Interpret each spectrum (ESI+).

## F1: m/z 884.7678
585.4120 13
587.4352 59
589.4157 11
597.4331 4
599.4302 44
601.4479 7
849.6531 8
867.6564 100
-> Ion formula C56H102NO6+; adduct and structure open. This scan alone may not settle the call. Some main peaks are unassigned, so the spectrum may be mixed. Observed at 1618 s.

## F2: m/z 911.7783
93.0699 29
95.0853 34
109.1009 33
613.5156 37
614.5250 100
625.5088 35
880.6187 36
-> Tentative composition C57H103N2O6+. This ion alone may not settle the call. Observed at 1619 s.
Annotated peaks: 625.5088 C40H67NO4+• | 613.5156 C35H69N2O6+ | 109.1009 C8H13+ | 95.0853 C7H11+ | 93.0699 C7H9+

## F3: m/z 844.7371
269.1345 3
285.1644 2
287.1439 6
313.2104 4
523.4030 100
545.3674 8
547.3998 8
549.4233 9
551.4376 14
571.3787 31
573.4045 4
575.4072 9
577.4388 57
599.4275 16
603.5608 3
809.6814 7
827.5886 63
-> Ion formula C53H98NO6+; adduct and structure open. This scan alone may not settle the call. Observed at 1621 s.

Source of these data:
Source: Homo sapiens
MS platform: LTQ Velos ETD
Preparation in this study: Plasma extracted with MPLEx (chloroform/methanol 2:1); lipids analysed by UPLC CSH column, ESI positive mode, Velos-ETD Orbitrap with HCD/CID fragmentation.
Material: blood plasma
Method: LC-MS/MS lipidomics, positive mode
Clinical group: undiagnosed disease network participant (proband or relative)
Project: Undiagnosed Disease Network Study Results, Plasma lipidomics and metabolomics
